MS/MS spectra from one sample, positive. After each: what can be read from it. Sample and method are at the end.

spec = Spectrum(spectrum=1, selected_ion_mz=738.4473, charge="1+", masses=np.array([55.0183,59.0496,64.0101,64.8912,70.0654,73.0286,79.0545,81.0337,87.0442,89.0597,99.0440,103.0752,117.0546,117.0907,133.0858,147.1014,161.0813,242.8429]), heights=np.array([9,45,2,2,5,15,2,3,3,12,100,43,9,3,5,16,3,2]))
Fragments with one fitting formula: 147.1014 C7H15O3+, 133.0858 C6H13O3+, 117.0546 C5H9O3+, 103.0752 C5H11O2+, 99.0440 C5H7O2+, 89.0597 C4H9O2+, 73.0286 C3H5O2+, 59.0496 C3H7O+, 55.0183 C3H3O+. Tentative formulas, best first: C32H68NO17+ (92% of fragment height). Elutes at 3.6 min.

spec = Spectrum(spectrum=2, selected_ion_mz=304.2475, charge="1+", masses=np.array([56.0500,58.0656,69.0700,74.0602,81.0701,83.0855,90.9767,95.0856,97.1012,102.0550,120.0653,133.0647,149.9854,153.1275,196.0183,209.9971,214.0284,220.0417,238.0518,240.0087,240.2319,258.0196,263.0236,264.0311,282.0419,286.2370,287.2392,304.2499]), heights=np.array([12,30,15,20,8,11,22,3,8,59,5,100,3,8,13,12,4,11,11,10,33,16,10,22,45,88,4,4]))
Tentative composition C16H34NO4+. (p = 0.88). Elutes at 4.1 min.
Ranked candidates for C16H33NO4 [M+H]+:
3-hydroxy-2-(2-hydroxydodecylamino)butanoic acid, CCCCCCCCCCC(O)CNC(C(=O)O)C(C)O: 0.10
N-[1,3-dihydroxy-2-(hydroxymethyl)propan-2-yl]dodecanamide, CCCCCCCCCCCC(=O)NC(CO)(CO)CO: 0.06
not listed: 0.84
Peak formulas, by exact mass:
56.0500 C3H6N+
58.0656 C3H8N+
69.0700 C5H9+
74.0602 C3H8NO+
81.0701 C6H9+
83.0855 C6H11+
97.1012 C7H13+
102.0550 C4H8NO2+
120.0653 C4H10NO3+
133.0647 C9H9O+
153.1275 C10H17O+
240.2319 C15H30NO+ (CH2O2 + H2O lost)
286.2370 C16H32NO3+ (H2O lost)
304.2499 precursor

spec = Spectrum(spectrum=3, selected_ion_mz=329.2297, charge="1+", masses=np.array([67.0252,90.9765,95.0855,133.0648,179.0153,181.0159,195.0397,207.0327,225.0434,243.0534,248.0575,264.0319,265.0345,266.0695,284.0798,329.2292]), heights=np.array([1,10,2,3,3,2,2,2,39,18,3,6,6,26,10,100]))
Composition C16H34NaO5+; not identified further. Another ion of the same compound would help confirm this. Elutes at 4.1 min.

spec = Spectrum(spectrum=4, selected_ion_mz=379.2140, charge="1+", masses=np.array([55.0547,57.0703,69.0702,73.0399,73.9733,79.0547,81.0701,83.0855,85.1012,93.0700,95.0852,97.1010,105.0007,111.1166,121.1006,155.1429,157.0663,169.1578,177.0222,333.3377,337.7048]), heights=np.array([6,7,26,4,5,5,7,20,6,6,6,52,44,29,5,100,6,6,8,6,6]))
Fragments with one fitting formula: 155.1429 C10H19O+, 121.1006 C9H13+, 111.1166 C8H15+, 97.1010 C7H13+, 95.0852 C7H11+, 93.0700 C7H9+, 85.1012 C6H13+, 83.0855 C6H11+, 81.0701 C6H9+, 69.0702 C5H9+, 57.0703 C4H9+, 55.0547 C4H7+. Tentative formulas, best first: C18H35O6S+ (84% of fragment height). Elutes at 4.9 min.

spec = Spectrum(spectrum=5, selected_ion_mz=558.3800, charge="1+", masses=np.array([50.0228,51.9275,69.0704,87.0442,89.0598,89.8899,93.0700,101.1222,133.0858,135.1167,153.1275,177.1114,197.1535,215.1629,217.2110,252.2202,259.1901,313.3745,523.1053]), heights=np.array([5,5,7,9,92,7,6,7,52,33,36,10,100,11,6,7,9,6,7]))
Fragments with one fitting formula: 153.1275 C10H17O+, 135.1167 C10H15+, 133.0858 C6H13O3+, 93.0700 C7H9+, 89.0598 C4H9O2+, 87.0442 C4H7O2+, 69.0704 C5H9+. Commonly read as 133.0858 (polyethylene glycol unit), 89.0598 (polyethylene glycol unit), though other structures fit. Elutes at 4.5 min.

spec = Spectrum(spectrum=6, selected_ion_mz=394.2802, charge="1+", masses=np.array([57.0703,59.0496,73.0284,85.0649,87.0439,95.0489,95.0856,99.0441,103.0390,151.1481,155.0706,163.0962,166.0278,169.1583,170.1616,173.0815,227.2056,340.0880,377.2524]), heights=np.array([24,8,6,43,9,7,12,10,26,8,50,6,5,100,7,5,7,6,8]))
Tentative formulas, best first: C19H40NO7+ (86% of fragment height). If right, neutral C19H36O7, [M+NH4]+. Assuming C19H40NO7+: fragments: 377.2524 C19H37O7+, 173.0815 C8H13O4+, 169.1583 C11H21O+, 163.0962 C7H15O4+, 155.0706 C8H11O3+, 151.1481 C11H19+, 103.0390 C4H7O3+, 99.0441 C5H7O2+, 95.0856 C7H11+, 95.0489 C6H7O+, 87.0439 C4H7O2+, 85.0649 C5H9O+, 73.0284 C3H5O2+, 59.0496 C3H7O+, 57.0703 C4H9+. Elutes at 5.0 min.

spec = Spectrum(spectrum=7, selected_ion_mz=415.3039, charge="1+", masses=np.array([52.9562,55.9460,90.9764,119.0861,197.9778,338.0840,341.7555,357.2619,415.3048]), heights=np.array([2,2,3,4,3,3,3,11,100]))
Ion C21H44NaO6+, likely [M+Na]+ of C21H44O6; structure open. Another ion of the same compound would help confirm this. (p = 0.85). Elutes at 6.2 min.
Peak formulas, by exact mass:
119.0861 C9H11+
415.3048 precursor

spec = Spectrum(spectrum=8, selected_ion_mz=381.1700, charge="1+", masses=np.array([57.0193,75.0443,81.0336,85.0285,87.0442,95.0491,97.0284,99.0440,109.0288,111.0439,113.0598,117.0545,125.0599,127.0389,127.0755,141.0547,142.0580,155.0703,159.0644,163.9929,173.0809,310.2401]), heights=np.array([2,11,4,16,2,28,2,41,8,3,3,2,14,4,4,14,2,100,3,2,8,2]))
Tentative formulas, best first: C23H25O5+ (95% of fragment height). Assuming C23H25O5+: main product ions: 173.0809 C8H13O4+, 155.0703 C8H11O3+, 141.0547 C7H9O3+, 127.0755 C7H11O2+, 125.0599 C7H9O2+, 109.0288 C6H5O2+, 99.0440 C5H7O2+, 95.0491 C6H7O+, 85.0285 C4H5O2+, 75.0443 C3H7O2+. Elutes at 5.5 min.

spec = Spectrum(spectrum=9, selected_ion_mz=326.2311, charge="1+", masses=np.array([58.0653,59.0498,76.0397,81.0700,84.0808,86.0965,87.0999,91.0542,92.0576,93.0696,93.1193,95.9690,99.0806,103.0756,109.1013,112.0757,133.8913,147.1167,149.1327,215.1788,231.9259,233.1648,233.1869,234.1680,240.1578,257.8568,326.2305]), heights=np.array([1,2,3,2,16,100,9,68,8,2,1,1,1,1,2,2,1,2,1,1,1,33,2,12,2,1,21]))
Fragments with one fitting formula: 91.0542 C7H7+, 86.0965 C5H12N+, 84.0808 C5H10N+. Commonly read as 91.0542 (benzyl or tropylium), 86.0965 (leucine or isoleucine immonium), 84.0808 (lysine or pipecolate immonium), though other structures fit. Elutes at 3.9 min.

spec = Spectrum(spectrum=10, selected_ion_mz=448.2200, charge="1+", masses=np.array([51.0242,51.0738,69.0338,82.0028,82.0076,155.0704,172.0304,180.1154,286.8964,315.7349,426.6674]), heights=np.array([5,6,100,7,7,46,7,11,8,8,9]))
Fragments with one fitting formula: 155.0704 C8H11O3+, 69.0338 C4H5O+. Elutes at 5.4 min.

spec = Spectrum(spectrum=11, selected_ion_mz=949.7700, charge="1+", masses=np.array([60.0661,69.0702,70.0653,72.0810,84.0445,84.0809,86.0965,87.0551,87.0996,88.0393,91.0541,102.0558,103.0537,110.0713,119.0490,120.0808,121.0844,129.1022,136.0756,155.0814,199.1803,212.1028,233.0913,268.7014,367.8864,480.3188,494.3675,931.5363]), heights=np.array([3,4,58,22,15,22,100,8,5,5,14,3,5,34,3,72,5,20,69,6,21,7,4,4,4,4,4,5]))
Fragments with one fitting formula: 155.0814 C7H11N2O2+, 136.0756 C8H10NO+, 129.1022 C6H13N2O+, 120.0808 C8H10N+, 110.0713 C5H8N3+, 103.0537 C8H7+, 91.0541 C7H7+, 88.0393 C3H6NO2+, 87.0551 C3H7N2O+, 86.0965 C5H12N+, 84.0809 C5H10N+, 84.0445 C4H6NO+, 72.0810 C4H10N+, 70.0653 C4H8N+. Commonly read as 136.0756 (tyrosine immonium), 120.0808 (phenylalanine immonium), 110.0713 (histidine immonium), though other structures fit. Elutes at 4.6 min.

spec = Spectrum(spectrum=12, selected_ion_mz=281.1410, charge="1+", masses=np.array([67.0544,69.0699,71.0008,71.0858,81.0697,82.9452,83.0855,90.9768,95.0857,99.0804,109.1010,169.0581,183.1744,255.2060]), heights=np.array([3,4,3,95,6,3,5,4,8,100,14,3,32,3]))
Tentative formulas, best first: C12H25O5S+ (81% of fragment height). If right, neutral C12H24O5S, [M+H]+. Assuming C12H25O5S+: fragment formulas: 183.1744 C12H23O+, 109.1010 C8H13+, 99.0804 C6H11O+, 95.0857 C7H11+, 83.0855 C6H11+, 81.0697 C6H9+, 71.0858 C5H11+, 69.0699 C5H9+. Elutes at 4.3 min.

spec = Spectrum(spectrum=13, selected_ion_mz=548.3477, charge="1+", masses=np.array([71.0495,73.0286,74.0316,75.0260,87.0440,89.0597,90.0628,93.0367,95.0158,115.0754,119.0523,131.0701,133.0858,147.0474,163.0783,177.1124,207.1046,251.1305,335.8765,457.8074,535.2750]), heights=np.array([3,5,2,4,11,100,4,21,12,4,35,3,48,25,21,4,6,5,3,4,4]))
Fragments with one fitting formula: 133.0858 C6H13O3+, 89.0597 C4H9O2+, 87.0440 C4H7O2+, 73.0286 C3H5O2+. Commonly read as 133.0858 (polyethylene glycol unit), 89.0597 (polyethylene glycol unit), though other structures fit. Elutes at 3.7 min.

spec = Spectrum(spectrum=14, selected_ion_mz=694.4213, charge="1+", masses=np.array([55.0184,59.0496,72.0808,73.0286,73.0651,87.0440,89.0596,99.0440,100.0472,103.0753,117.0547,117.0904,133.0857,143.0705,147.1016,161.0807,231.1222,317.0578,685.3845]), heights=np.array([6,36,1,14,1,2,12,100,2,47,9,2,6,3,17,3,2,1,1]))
Fragments with one fitting formula: 147.1016 C7H15O3+, 117.0547 C5H9O3+, 103.0753 C5H11O2+, 99.0440 C5H7O2+, 89.0596 C4H9O2+, 73.0286 C3H5O2+, 59.0496 C3H7O+, 55.0184 C3H3O+. Tentative formulas, best first: C30H64NO16+ (96% of fragment height). Elutes at 3.5 min.

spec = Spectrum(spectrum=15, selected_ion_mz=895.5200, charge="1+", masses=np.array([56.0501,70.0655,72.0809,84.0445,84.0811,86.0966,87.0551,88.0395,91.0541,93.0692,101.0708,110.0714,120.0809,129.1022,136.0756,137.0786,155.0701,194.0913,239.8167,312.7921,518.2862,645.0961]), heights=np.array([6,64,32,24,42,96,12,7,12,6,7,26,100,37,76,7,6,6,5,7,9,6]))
Fragments with one fitting formula: 155.0701 C8H11O3+, 136.0756 C8H10NO+, 129.1022 C6H13N2O+, 120.0809 C8H10N+, 110.0714 C5H8N3+, 101.0708 C4H9N2O+, 93.0692 C7H9+, 91.0541 C7H7+, 88.0395 C3H6NO2+, 87.0551 C3H7N2O+, 86.0966 C5H12N+, 84.0811 C5H10N+, 84.0445 C4H6NO+, 72.0809 C4H10N+, 70.0655 C4H8N+, 56.0501 C3H6N+. Commonly read as 136.0756 (tyrosine immonium), 120.0809 (phenylalanine immonium), 110.0714 (histidine immonium), though other structures fit. Elutes at 4.9 min.

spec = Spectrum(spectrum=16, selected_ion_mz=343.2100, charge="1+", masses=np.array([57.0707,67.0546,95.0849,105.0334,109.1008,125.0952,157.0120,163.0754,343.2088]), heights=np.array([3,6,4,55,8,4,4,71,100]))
Fragments with one fitting formula: 109.1008 C8H13+, 95.0849 C7H11+, 67.0546 C5H7+. Tentative formulas, best first: C18H31O6+ (80% of fragment height). Elutes at 4.9 min.

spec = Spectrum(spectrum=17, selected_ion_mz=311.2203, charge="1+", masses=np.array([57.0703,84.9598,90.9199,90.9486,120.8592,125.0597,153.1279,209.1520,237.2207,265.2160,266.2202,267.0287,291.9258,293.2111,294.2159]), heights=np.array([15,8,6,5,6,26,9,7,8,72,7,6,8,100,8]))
Tentative composition C18H31O4+. (p = 0.58). Elutes at 5.7 min.
Peak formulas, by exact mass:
57.0703 C4H9+
125.0597 C7H9O2+
153.1279 C10H17O+
237.2207 C16H29O+ (C2H2O3 lost)
265.2160 C17H29O2+ (CH2O2 lost)
293.2111 C18H29O3+ (H2O lost)

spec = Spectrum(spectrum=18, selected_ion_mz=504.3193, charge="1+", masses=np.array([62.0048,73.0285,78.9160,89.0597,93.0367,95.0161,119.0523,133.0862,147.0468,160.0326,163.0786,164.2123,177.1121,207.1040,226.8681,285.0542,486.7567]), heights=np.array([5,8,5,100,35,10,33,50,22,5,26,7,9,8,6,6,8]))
Fragments with one fitting formula: 133.0862 C6H13O3+, 89.0597 C4H9O2+, 73.0285 C3H5O2+. Commonly read as 133.0862 (polyethylene glycol unit), 89.0597 (polyethylene glycol unit), though other structures fit. Elutes at 3.7 min.

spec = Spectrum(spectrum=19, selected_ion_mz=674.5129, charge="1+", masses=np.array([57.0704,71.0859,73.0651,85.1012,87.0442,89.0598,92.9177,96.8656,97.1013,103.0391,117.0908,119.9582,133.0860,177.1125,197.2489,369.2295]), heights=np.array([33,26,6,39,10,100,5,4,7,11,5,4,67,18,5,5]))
Fragments with one fitting formula: 133.0860 C6H13O3+, 117.0908 C6H13O2+, 103.0391 C4H7O3+, 97.1013 C7H13+, 89.0598 C4H9O2+, 87.0442 C4H7O2+, 85.1012 C6H13+, 73.0651 C4H9O+, 71.0859 C5H11+, 57.0704 C4H9+. Commonly read as 133.0860 (polyethylene glycol unit), 89.0598 (polyethylene glycol unit), though other structures fit. Elutes at 6.2 min.

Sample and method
Organism: Homo sapiens
Acquired on: Q Exactive
Preparation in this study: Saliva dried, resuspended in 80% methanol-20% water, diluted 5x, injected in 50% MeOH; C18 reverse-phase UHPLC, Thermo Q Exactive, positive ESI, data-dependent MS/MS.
Material: saliva
Time: 12:00 h
Extract: 80% methanol
Dataset: SEED - Saliva Dataset
Keywords: saliva, human, SEED
Accession: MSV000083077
